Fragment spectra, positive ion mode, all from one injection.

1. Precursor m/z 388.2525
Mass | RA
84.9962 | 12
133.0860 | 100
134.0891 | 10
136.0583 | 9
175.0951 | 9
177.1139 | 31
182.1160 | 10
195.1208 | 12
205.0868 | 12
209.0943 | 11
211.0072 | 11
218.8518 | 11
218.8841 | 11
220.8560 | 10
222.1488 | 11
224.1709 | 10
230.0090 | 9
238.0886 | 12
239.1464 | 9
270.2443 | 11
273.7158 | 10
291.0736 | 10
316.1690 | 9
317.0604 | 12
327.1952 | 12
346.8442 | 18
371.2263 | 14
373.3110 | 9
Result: Tentative composition C16H38NO9+. (p = 0.69). Observed at 167 s.
Annotated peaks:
  371.2263: C16H35O9+ (NH3 lost)
  239.1464: C10H23O6+
  205.0868: C12H13O3+
  195.1208: C8H19O5+
  182.1160: C10H16NO2+
  175.0951: C8H15O4+
  133.0860: C6H13O3+

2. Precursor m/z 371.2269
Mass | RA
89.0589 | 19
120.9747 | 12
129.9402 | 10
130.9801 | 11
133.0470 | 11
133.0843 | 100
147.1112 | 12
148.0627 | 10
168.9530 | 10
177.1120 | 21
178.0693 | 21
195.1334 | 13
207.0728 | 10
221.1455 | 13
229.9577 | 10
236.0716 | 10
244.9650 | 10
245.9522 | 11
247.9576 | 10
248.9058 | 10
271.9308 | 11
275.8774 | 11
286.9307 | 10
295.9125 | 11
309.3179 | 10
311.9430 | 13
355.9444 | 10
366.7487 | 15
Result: Tentative composition C16H35O9+. Some main peaks are unassigned, so the spectrum may be mixed. Observed at 168 s.

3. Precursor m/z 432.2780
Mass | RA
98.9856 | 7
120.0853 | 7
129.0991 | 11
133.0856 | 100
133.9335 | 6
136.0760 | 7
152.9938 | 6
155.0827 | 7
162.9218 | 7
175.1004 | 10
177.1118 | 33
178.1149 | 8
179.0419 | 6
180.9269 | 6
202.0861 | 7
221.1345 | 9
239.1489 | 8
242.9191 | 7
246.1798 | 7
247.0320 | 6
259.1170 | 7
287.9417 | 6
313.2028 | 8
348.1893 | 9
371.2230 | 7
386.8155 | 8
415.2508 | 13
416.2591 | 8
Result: Likely Nonaethylene glycol, OCCOCCOCCOCCOCCOCCOCCOCCOCCO (C18H38O10, [M+NH4]+). Likely class: Organooxygen compounds. A better scan would help confirm this. (p = 0.86). Observed at 188 s.
Annotated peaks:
  415.2508: C18H39O10+ (NH3 lost)
  239.1489: C10H23O6+ from *OCCOCCOCCOCCOCCO
  202.0861: C12H12NO2+
  177.1118: C8H17O4+ from *CCOCCOCCOCCO
  133.0856: C6H13O3+ from *CCOCCOCCO
Possible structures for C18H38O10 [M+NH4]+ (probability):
  Nonaethylene glycol, OCCOCCOCCOCCOCCOCCOCCOCCOCCO (0.86)
  something else (0.14)

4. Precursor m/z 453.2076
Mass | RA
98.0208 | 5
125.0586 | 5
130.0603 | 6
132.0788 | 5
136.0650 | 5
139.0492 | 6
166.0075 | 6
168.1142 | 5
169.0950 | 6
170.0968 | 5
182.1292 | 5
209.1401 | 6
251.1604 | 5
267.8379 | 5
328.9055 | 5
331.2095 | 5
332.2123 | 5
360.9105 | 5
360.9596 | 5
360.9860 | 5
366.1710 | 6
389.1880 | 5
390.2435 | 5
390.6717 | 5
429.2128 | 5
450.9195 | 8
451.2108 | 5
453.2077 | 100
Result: The ion is C18H38KO10+. Another ion of the same compound would help confirm this. Observed at 193 s.

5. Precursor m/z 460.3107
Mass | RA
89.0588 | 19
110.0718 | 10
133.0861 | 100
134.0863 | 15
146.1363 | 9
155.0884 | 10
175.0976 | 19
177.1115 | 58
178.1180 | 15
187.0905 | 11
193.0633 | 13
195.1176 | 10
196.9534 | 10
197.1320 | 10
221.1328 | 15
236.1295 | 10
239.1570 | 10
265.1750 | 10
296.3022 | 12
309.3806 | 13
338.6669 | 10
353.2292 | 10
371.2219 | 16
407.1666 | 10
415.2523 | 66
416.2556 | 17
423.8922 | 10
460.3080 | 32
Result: Tentative composition C20H46NO10+. The call may need more than this one scan. (p = 0.66). Observed at 198 s.
Annotated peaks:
  460.3080: C20H46NO10+ precursor
  415.2523: C18H39O10+ (C2H7N lost)
  236.1295: C13H18NO3+
  221.1328: C17H17+
  197.1320: C15H17+
  195.1176: C15H15+
  177.1115: C8H17O4+
  133.0861: C6H13O3+
  89.0588: C4H9O2+

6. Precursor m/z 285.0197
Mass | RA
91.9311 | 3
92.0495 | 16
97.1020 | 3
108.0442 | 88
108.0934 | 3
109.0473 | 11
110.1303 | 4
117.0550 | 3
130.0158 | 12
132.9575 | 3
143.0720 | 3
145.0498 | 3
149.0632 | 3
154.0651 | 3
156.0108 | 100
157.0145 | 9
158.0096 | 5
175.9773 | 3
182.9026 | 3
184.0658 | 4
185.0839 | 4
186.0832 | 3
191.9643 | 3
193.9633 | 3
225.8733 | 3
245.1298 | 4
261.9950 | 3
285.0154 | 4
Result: Ion C10H10ClN4O2S+, likely [M+H]+ of C10H9ClN4O2S; structure open. Likely class: Benzene and substituted derivatives. (p = 0.97). Observed at 201 s.
Annotated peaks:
  156.0108: C6H6NO2S+
  130.0158: C4H5ClN3+
  108.0442: C6H6NO+
  92.0495: C6H6N+
Possible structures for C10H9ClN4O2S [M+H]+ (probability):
  Sulfachloropyridazine, Nc1ccc(S(=O)(=O)Nc2ccc(Cl)nn2)cc1 (0.30)
  Sulfaclozine, Nc1ccc(S(=O)(=O)Nc2cncc(Cl)n2)cc1 (0.05)
  something else (0.65)

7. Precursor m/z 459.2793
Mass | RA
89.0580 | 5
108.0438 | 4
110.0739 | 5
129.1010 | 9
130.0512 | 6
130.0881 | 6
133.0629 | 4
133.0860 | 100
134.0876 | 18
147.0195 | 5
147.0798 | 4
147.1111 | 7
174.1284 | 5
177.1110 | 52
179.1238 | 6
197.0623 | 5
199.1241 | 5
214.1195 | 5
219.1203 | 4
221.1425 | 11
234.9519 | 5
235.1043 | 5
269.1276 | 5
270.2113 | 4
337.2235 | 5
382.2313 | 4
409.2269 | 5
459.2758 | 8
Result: Likely decaethylene glycol, OCCOCCOCCOCCOCCOCCOCCOCCOCCOCCO (C20H42O11, [M+H]+). Likely class: Organooxygen compounds. (p = 0.81). Observed at 205 s.
Annotated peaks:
  459.2758: C20H43O11+ precursor
  337.2235: C16H33O7+
  219.1203: C10H19O5+
  177.1110: C8H17O4+ from *CCOCCOCCOCCO
  147.0798: C10H11O+
  133.0860: C6H13O3+ from *CCOCCOCCO
Possible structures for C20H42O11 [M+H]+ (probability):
  decaethylene glycol, OCCOCCOCCOCCOCCOCCOCCOCCOCCOCCO (0.81)
  something else (0.19)

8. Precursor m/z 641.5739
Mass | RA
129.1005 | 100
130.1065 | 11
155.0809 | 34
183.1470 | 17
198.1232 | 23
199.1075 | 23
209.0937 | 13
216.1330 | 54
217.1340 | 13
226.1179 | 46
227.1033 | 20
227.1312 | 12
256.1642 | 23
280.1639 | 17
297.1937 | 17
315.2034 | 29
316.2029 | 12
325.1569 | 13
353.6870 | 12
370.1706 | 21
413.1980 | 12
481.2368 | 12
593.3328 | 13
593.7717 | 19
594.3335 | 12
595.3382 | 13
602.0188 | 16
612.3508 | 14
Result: Not annotated. Observed at 216 s.

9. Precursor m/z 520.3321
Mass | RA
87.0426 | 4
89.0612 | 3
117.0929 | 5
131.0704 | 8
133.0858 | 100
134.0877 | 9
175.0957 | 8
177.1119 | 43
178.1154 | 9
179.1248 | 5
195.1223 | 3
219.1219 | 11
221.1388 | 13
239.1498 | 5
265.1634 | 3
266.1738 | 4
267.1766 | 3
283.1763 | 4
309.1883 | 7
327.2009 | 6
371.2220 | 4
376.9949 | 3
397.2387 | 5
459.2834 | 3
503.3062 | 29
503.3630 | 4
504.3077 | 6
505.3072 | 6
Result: Tentatively undecaethylene glycol, OCCOCCOCCOCCOCCOCCOCCOCCOCCOCCOCCO or a related isomer (C22H46O12, [M+NH4]+). A better scan would help confirm this. (p = 0.69). Observed at 217 s.
Annotated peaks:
  503.3062: C22H47O12+ (NH3 lost)
  327.2009: C14H31O8+
  239.1498: C10H23O6+
  221.1388: C10H21O5+
  219.1219: C10H19O5+
  177.1119: C8H17O4+
  175.0957: C8H15O4+
  133.0858: C6H13O3+
  131.0704: C6H11O3+
Possible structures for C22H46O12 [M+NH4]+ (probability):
  undecaethylene glycol, OCCOCCOCCOCCOCCOCCOCCOCCOCCOCCOCCO (0.30)
  something else (0.70)

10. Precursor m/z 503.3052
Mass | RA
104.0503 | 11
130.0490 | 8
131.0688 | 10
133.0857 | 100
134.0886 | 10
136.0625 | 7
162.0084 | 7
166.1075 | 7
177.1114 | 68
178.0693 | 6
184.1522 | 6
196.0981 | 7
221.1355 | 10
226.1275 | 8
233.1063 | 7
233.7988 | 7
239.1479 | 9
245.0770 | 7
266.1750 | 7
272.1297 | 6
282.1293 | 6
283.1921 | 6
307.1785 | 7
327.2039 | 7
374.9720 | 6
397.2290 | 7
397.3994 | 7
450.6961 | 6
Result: Likely undecaethylene glycol, OCCOCCOCCOCCOCCOCCOCCOCCOCCOCCOCCO (C22H46O12, [M+H]+). Likely class: Organooxygen compounds. (p = 0.85). Observed at 218 s.
Annotated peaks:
  239.1479: C10H23O6+ from *OCCOCCOCCOCCOCCO
  177.1114: C8H17O4+ from *CCOCCOCCOCCO
  133.0857: C6H13O3+ from *CCOCCOCCO
  131.0688: C6H11O3+
Possible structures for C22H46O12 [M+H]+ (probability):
  undecaethylene glycol, OCCOCCOCCOCCOCCOCCOCCOCCOCCOCCOCCO (0.85)
  something else (0.15)

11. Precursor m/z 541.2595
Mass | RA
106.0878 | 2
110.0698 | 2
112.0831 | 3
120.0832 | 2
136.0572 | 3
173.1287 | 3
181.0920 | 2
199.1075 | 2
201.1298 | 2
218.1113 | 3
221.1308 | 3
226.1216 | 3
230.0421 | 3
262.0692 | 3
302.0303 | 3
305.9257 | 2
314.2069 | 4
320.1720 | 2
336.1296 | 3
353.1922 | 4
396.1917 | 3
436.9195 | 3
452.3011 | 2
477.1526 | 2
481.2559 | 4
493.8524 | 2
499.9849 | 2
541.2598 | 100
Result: The ion is C22H46KO12+. Another ion of the same compound would help confirm this. Observed at 219 s.

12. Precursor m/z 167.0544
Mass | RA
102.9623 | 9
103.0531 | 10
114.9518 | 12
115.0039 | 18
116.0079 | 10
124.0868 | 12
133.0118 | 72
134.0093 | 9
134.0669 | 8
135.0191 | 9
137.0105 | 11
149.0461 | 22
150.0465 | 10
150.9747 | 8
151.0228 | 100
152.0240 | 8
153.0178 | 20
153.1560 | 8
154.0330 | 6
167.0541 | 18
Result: Tentative composition C5H11O6+. A better scan would help confirm this. (p = 0.84). Observed at 222 s.
Annotated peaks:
  167.0541: C5H11O6+ precursor
  151.0228: C4H7O6+ (CH4 lost)
  133.0118: C4H5O5+ (CH6O lost)
Possible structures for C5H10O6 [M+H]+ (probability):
  Xylonic acid, O=C(O)C(O)C(O)C(O)CO (0.25)
  Xylan,Birch, OC1OC(O)C(O)C(O)C1O (0.03)
  something else (0.72)

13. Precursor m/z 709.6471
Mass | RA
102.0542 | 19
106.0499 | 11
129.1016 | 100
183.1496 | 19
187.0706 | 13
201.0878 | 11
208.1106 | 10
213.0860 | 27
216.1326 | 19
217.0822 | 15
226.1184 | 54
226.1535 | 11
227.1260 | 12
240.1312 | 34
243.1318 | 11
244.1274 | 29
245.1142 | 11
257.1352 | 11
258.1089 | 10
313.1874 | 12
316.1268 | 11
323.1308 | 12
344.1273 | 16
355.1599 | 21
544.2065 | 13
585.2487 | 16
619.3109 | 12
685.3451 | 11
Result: Fragments with one fitting formula: 106.0499 C3H8NO3+, 102.0542 C4H8NO2+. Observed at 223 s.

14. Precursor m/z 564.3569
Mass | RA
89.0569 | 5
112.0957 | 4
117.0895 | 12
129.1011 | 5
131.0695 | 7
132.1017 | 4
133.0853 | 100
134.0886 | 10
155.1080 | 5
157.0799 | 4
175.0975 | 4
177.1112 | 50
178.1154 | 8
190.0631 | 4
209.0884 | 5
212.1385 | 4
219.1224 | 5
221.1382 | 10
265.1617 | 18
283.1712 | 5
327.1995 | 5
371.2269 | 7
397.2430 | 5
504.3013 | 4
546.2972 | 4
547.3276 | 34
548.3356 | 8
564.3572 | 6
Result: Likely dodecaethylene glycol, OCCOCCOCCOCCOCCOCCOCCOCCOCCOCCOCCOCCO (C24H50O13, [M+NH4]+). Likely class: Organooxygen compounds. (p = 0.79). Observed at 225 s.
Annotated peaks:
  564.3572: C24H54NO13+ precursor
  547.3276: C24H51O13+ (NH3 lost)
  371.2269: C16H35O9+ from *OCCOCCOCCOCCOCCOCCOCCOCCO
  327.1995: C14H31O8+ from *OCCOCCOCCOCCOCCOCCOCCO
  265.1617: C12H25O6+ from *CCOCCOCCOCCOCCOCCO
  221.1382: C10H21O5+ from *CCOCCOCCOCCOCCO
  219.1224: C10H19O5+
  177.1112: C8H17O4+ from *CCOCCOCCOCCO
  175.0975: C8H15O4+
  133.0853: C6H13O3+ from *CCOCCOCCO
  131.0695: C6H11O3+
  117.0895: C6H13O2+
Possible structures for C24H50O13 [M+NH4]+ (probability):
  dodecaethylene glycol, OCCOCCOCCOCCOCCOCCOCCOCCOCCOCCOCCOCCO (0.79)
  something else (0.21)

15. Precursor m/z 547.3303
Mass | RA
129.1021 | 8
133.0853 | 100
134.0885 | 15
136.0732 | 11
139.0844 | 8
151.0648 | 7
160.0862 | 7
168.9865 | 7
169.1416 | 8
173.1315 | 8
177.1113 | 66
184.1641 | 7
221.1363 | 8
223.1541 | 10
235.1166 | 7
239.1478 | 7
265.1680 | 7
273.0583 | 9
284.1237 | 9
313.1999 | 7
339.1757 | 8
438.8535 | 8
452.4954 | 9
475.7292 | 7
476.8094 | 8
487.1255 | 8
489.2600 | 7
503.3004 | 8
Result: Likely dodecaethylene glycol, OCCOCCOCCOCCOCCOCCOCCOCCOCCOCCOCCOCCO (C24H50O13, [M+H]+). Likely class: Organooxygen compounds. (p = 0.84). Observed at 225 s.
Annotated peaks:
  273.0583: C11H13O8+
  239.1478: C10H23O6+ from *OCCOCCOCCOCCOCCO
  235.1166: C10H19O6+
  223.1541: C10H23O5+ from *CCOCCOCCOCCOCCO
  221.1363: C10H21O5+ from *CCOCCOCCOCCOCCO
  177.1113: C8H17O4+ from *CCOCCOCCOCCO
  173.1315: C13H17+
  133.0853: C6H13O3+ from *CCOCCOCCO
Possible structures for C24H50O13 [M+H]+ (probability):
  dodecaethylene glycol, OCCOCCOCCOCCOCCOCCOCCOCCOCCOCCOCCOCCO (0.84)
  something else (0.16)

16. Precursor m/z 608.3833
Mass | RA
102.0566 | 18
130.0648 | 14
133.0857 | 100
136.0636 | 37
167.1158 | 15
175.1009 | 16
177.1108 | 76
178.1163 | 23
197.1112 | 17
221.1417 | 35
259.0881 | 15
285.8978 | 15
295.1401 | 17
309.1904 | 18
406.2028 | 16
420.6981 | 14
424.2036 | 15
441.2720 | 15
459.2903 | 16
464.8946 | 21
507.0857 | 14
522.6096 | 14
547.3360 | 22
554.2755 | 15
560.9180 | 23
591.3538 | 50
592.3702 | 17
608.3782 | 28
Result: Tentative composition C26H58NO14+. Observed at 233 s.

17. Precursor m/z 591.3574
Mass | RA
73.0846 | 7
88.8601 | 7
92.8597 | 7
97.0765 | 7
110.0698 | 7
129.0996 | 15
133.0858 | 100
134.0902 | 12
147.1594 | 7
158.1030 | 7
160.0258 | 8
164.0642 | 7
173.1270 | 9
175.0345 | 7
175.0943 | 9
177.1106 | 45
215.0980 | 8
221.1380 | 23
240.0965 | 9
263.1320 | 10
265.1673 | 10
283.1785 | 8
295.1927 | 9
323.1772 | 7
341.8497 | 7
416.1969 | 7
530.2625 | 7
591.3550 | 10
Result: Likely HO-PEG13-OH, OCCOCCOCCOCCOCCOCCOCCOCCOCCOCCOCCOCCOCCO (C26H54O14, [M+H]+). Likely class: Organooxygen compounds. (p = 0.85). Observed at 236 s.
Annotated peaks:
  591.3550: C26H55O14+ precursor
  323.1772: C25H23+
  221.1380: C10H21O5+ from *CCOCCOCCOCCOCCO
  177.1106: C8H17O4+ from *CCOCCOCCOCCO
  133.0858: C6H13O3+ from *CCOCCOCCO
Possible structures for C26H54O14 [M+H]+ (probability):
  HO-PEG13-OH, OCCOCCOCCOCCOCCOCCOCCOCCOCCOCCOCCOCCOCCO (0.85)
  something else (0.15)

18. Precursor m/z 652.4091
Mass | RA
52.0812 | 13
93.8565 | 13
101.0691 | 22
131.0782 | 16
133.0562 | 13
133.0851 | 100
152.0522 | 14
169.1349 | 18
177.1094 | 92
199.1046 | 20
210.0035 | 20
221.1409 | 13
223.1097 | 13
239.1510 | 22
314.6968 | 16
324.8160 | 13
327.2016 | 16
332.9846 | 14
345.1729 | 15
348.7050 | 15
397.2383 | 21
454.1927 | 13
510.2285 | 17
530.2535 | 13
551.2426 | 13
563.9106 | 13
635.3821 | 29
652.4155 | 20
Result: The ion is C28H62NO15+. A better scan would help confirm this. Observed at 241 s.

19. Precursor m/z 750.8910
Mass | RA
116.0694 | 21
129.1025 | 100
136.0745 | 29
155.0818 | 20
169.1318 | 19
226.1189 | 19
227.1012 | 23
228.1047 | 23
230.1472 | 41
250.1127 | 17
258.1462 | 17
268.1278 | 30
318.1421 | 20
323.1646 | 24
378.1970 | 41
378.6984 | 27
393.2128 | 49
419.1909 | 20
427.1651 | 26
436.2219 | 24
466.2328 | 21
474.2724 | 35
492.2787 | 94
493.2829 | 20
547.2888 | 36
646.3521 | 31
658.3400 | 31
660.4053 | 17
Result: Fragments with one fitting formula: 116.0694 C5H10NO2+. Observed at 246 s.

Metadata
Organism: Homo sapiens
Instrument: maXis
Preparation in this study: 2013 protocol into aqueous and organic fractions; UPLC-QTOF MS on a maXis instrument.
This injection: method: aqueous extract, maXis; material: gastrointestinal mucosal biopsy or stool
Study: Human dataset
Tags: Human, Gastrointestinal tract
MassIVE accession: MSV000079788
